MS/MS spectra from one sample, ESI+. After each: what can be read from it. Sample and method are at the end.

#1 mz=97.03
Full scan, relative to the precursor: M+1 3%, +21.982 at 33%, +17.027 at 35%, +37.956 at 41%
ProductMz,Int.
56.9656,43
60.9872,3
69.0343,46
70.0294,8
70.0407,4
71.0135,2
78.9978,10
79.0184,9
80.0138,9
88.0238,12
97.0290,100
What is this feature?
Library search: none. No confident formula. By mass alone: 79.0184 C5H3O+, 69.0343 C4H5O+. Eluted at 2.6 min. Energy setting: 30.

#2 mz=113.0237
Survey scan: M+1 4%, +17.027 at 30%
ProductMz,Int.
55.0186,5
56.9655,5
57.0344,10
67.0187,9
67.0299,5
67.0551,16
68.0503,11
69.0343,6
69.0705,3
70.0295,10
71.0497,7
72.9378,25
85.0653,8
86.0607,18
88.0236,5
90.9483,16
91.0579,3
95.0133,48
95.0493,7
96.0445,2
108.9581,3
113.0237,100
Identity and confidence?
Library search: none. No confident formula. By mass alone: 95.0133 C5H3O2+, 67.0187 C4H3O+, 57.0344 C3H5O+. Eluted at 2.6 min. Energy setting: 30.

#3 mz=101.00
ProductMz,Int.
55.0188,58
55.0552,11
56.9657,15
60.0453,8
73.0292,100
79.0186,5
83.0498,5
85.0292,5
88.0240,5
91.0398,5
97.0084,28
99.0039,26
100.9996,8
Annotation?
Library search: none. No confident formula. The spectrum may be mixed. Eluted at 2.6 min. Energy setting: 30.

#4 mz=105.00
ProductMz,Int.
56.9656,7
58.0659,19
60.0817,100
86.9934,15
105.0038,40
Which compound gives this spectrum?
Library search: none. No confident formula. Eluted at 2.6 min. Energy setting: 30.

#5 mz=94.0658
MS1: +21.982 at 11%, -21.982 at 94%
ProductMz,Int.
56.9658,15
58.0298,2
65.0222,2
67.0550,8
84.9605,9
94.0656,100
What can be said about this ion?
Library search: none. No confident formula. By mass alone: 67.0550 C5H7+. Eluted at 2.6 min. Energy setting: 30.

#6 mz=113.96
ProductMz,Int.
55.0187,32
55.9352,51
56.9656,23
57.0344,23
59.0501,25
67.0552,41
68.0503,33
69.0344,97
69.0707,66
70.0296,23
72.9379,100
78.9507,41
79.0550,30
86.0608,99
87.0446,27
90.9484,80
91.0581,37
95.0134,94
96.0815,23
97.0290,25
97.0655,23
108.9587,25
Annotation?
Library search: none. No confident formula. Eluted at 2.7 min. Energy setting: 30.

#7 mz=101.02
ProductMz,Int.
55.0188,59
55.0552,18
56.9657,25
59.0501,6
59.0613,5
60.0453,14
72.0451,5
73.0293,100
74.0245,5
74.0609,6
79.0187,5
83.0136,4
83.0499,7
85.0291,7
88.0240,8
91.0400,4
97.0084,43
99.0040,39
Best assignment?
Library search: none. No confident formula. Eluted at 2.7 min. Energy setting: 30.

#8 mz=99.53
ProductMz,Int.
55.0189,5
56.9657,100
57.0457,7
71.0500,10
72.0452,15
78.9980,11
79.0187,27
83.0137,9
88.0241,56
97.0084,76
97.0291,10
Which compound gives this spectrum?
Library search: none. No confident formula. The spectrum may be mixed. Eluted at 2.7 min. Energy setting: 30.

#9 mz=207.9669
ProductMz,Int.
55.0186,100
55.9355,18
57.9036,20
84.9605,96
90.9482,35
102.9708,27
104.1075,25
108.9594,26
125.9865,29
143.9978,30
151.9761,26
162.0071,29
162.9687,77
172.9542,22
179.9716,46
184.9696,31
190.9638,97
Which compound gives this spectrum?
Likely inorganic or metal-containing ion. Eluted at 2.7 min. Energy setting: 30.

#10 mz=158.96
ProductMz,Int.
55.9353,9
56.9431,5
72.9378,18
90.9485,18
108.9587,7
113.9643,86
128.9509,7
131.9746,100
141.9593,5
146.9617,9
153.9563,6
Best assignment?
Likely inorganic or metal-containing ion. Eluted at 2.7 min. Energy setting: 30.

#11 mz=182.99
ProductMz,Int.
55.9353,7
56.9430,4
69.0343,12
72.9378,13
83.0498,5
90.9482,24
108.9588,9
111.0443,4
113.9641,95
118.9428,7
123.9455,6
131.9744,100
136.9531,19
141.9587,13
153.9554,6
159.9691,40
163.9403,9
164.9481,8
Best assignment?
Likely inorganic or metal-containing ion. Eluted at 2.7 min. Energy setting: 30.

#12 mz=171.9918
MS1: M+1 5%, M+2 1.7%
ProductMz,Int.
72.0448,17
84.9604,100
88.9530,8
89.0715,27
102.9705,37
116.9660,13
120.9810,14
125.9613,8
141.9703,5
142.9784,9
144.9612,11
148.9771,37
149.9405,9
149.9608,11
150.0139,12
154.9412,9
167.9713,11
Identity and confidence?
Likely inorganic or metal-containing ion. Eluted at 2.7 min. Energy setting: 30.

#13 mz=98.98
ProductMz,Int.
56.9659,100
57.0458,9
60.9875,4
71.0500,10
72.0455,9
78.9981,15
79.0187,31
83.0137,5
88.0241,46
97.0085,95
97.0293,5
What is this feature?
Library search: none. No confident formula. Eluted at 2.8 min. Energy setting: 30.

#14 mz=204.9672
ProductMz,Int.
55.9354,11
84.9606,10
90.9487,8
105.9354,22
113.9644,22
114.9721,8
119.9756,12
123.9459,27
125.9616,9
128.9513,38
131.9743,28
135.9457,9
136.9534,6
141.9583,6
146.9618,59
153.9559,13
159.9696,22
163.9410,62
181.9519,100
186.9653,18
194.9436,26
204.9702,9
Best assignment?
Likely inorganic or metal-containing ion. The spectrum may be mixed. Eluted at 2.8 min. Energy setting: 30.

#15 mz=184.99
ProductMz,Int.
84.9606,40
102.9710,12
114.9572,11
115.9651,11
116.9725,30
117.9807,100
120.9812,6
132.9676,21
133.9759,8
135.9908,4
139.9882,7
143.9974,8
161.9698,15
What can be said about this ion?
Likely inorganic or metal-containing ion. Eluted at 2.8 min. Energy setting: 30.

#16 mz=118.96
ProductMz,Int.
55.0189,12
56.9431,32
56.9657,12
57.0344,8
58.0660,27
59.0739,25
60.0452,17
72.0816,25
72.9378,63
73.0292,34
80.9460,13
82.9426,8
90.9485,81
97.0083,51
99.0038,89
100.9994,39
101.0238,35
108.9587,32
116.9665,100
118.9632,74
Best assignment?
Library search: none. No confident formula. The spectrum may be mixed. Eluted at 2.8 min. Energy setting: 30.

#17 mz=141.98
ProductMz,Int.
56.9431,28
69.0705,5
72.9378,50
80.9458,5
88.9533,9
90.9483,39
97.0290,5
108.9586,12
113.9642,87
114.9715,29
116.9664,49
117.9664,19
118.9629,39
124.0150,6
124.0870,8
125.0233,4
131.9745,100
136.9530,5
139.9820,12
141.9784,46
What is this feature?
Likely inorganic or metal-containing ion. The spectrum may be mixed. Eluted at 2.8 min. Energy setting: 30.

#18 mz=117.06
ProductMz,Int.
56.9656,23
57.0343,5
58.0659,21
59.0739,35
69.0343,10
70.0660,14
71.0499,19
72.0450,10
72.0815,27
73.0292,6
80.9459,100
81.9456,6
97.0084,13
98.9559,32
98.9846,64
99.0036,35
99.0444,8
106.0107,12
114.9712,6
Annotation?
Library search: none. No confident formula. By mass alone: 72.0815 C4H10N+, 70.0660 C4H8N+, 58.0659 C3H8N+. Eluted at 2.8 min. Energy setting: 30.

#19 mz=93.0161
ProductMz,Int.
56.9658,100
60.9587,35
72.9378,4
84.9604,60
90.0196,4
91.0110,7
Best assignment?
Likely inorganic or metal-containing ion. The spectrum may be mixed. Eluted at 2.9 min. Energy setting: 30.

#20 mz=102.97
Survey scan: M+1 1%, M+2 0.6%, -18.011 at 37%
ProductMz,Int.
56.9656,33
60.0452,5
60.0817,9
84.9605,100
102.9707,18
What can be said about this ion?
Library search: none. No confident formula. Eluted at 2.9 min. Energy setting: 30.

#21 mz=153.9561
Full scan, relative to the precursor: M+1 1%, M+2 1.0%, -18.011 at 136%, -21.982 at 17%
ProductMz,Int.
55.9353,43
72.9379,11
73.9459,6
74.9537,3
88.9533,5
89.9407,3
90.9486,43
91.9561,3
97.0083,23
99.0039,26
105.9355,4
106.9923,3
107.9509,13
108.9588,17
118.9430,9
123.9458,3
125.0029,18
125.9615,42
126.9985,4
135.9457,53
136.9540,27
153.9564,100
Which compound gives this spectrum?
Likely inorganic or metal-containing ion. Eluted at 2.9 min. Energy setting: 30.

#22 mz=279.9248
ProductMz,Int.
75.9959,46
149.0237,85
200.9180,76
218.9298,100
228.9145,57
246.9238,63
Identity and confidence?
Likely inorganic or metal-containing ion. Eluted at 2.9 min. Energy setting: 30.

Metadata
Sample origin: Zea mays
Acquired on: Thermo Q Exactive Orbitrap
Material: Maize kernel
Method: positive mode
Treatment: control temperature (normal day / normal night)
Time: 16 days after pollination
Sample metadata: chromatography: Reversed phase; ACE Excel 2 C18-PFP (100 x 2.1mm, 2um)
Study: 2014 Biotron Experiment Metabolites
Accession: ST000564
